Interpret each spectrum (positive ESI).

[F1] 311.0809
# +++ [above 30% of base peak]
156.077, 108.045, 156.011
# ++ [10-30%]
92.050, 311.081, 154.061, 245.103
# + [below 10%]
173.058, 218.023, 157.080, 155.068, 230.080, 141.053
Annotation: [M+H]+ of C12H14N4O4S, probably Sulfadimethoxine, COc1cc(NS(=O)(=O)c2ccc(N)cc2)nc(OC)n1. Likely class: Benzene and substituted derivatives. (p = 0.79). Retention time: 3.9 min.
Peak assignments: 311.081 C12H15N4O4S+ (precursor); 245.103 C12H13N4O2+ loss of H2O2S; 218.023 C6H8N3O4S+ (piece *S(=O)(=O)Nc1cc(OC)nc(OC)n1); 156.077 C6H10N3O2+ (piece *Nc1cc(OC)nc(OC)n1); 156.011 C6H6NO2S+ (piece *S(=O)(=O)c1ccc(N)cc1); 154.061 C6H8N3O2+ (piece *Nc1cc(OC)nc(OC)n1); 108.045 C6H6NO+; 92.050 C6H6N+ (piece *c1ccc(N)cc1)
Structure candidates for C12H14N4O4S [M+H]+, most likely first: Sulfadimethoxine, COc1cc(NS(=O)(=O)c2ccc(N)cc2)nc(OC)n1 (79%); sulphamoprine, COc1cc(OC)nc(NS(=O)(=O)c2ccc(N)cc2)n1 (9%); Sulfadoxine, COc1ncnc(NS(=O)(=O)c2ccc(N)cc2)c1OC (5%); not listed (7%)

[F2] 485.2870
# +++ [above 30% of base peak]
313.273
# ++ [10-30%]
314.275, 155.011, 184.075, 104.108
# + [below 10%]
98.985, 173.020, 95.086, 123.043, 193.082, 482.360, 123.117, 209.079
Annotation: Likely the lipid LPG 16:0 (C22H45O9P, [M+H]+). (p = 0.76). Retention time: 6.7 min.
Peak assignments: 313.273 C19H37O3+ loss of C3H9O6P; 173.020 C3H10O6P+; 155.011 C3H8O5P+; 123.117 C9H15+; 98.985 H4O4P+; 95.086 C7H11+

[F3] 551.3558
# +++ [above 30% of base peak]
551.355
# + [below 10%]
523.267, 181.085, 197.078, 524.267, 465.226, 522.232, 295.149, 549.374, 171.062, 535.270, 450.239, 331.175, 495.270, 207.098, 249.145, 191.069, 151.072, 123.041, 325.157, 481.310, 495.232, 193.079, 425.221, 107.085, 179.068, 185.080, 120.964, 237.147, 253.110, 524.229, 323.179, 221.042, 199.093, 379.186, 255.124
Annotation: Composition C29H52NaO8+; not identified further. This scan alone may not settle the call. Retention time: 7.0 min.

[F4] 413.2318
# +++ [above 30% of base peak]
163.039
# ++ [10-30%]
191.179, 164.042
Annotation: Tentatively Stachybotrysin B, CC(=O)OC1CCC2(C)C(CCC(C)C23Cc2c(O)cc(CO)c(C=O)c2O3)C1(C)C or a related isomer (C25H34O6, [M+H-H2O]+). (p = 0.59). Retention time: 7.2 min.
Peak assignments: 191.179 C14H23+; 163.039 C9H7O3+
Structure candidates for C25H34O6 [M+H-H2O]+, most likely first: Stachybotrysin B, CC(=O)OC1CCC2(C)C(CCC(C)C23Cc2c(O)cc(CO)c(C=O)c2O3)C1(C)C (6%); Myrothecisin C, CC(=O)OC1CC=C2C(CCC(C)C2(C)Cc2c(O)cc(CO)c(C=O)c2O)C1(C)C (5%); not listed (89%)

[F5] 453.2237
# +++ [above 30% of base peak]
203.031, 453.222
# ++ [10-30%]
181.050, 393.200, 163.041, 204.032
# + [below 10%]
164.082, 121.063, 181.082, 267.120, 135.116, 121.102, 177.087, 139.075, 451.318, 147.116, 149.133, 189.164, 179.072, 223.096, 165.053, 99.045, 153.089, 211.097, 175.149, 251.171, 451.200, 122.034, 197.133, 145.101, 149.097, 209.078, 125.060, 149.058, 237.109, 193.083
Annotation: Best ion formula, uncertain: C25H34NaO6+. (p = 0.54). Retention time: 7.2 min.
Peak assignments: 453.222 C25H34NaO6+ (precursor); 211.097 C11H15O4+; 203.031 C9H8NaO4+; 197.133 C15H17+; 189.164 C14H21+; 181.050 C9H9O4+; 175.149 C13H19+; 165.053 C7H10NaO3+; 163.041 C9H7O3+; 153.089 C7H14NaO2+; 149.133 C11H17+; 149.097 C10H13O+; 149.058 C7H10NaO2+; 147.116 C11H15+; 145.101 C11H13+; 139.075 C8H11O2+; 135.116 C10H15+; 125.060 C7H9O2+; 121.102 C9H13+; 99.045 C5H7O2+

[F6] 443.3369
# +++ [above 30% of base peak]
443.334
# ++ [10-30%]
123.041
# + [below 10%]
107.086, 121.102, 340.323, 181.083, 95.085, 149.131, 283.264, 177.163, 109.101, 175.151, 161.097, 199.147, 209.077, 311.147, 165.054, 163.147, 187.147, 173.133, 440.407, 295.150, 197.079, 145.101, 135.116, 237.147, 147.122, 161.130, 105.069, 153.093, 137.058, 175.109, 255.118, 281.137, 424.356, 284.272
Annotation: Small ions: 173.133 C13H17+, 145.101 C11H13+, 121.102 C9H13+, 109.101 C8H13+, 107.086 C8H11+. Retention time: 7.3 min.

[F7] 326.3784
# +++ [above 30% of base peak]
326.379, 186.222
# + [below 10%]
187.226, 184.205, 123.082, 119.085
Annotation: Likely Didecyl-dimethylammonium, CCCCCCCCCC[N+](C)(C)CCCCCCCCCC or a close isomer (C22H48N, [M]+). Likely class: Organonitrogen compounds. This scan alone may not settle the call. (p = 0.90). Retention time: 7.4 min.
Peak assignments: 326.379 C22H48N+ (precursor); 186.222 C12H28N+ loss of C10H20; 184.205 C12H26N+ loss of C10H22
Structure candidates for C22H48N [M]+, most likely first: Didecyl-dimethylammonium, CCCCCCCCCC[N+](C)(C)CCCCCCCCCC (90%); not listed (10%)

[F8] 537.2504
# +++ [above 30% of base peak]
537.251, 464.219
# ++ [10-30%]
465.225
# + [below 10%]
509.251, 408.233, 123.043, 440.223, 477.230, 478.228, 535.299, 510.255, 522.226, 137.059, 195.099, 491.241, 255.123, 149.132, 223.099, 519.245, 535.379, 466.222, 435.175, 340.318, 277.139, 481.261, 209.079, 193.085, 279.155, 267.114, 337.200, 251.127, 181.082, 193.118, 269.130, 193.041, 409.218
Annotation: Likely formula C32H32N4O4 ([M+H]+, ion C32H33N4O4+). (p = 0.76). Retention time: 7.5 min.
Peak assignments: 537.251 C32H33N4O4+ (precursor); 491.241 C31H31N4O2+ loss of CH2O2; 481.261 C30H33N4O2+ loss of C2O2; 477.230 C30H29N4O2+ loss of C2H4O2; 464.219 C31H30NO3+ loss of CH3N3O; 440.223 C29H30NO3+ loss of C3H3N3O; 409.218 C29H29O2+ loss of C3H4N4O2; 408.233 C29H30NO+ loss of C3H3N3O3; 269.130 C16H17N2O2+; 251.127 C14H19O4+; 193.118 C7H17N2O4+; 149.132 C11H17+
Structure candidates for C32H32N4O4 [M+H]+, most likely first: C=Cc1c(C)c2cc3nc(cc4[nH]c(cc5nc(cc1[nH]2)C(C)=C5CC)c(C)c4C(=O)O)C(CCC(=O)O)=C3C (10%); CCC1=C(C)C2=CC3=NC(=CC4=NC(=CC5=NC(=CC1=N2)C(C)=C5)C(C)=C4CCC(=O)O)C(CCC(=O)O)=C3C (6%); not listed (84%)

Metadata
Sample origin: Ceratotherium simum simum
Acquired on: maXis
Preparation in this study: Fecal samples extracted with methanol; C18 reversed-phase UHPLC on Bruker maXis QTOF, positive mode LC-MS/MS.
This injection: material: feces; extract: methanol; method: C18 UHPLC, Bruker maXis QTOF, positive mode
Project: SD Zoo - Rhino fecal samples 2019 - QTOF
Tags: rhino, transition, fecal metabolome
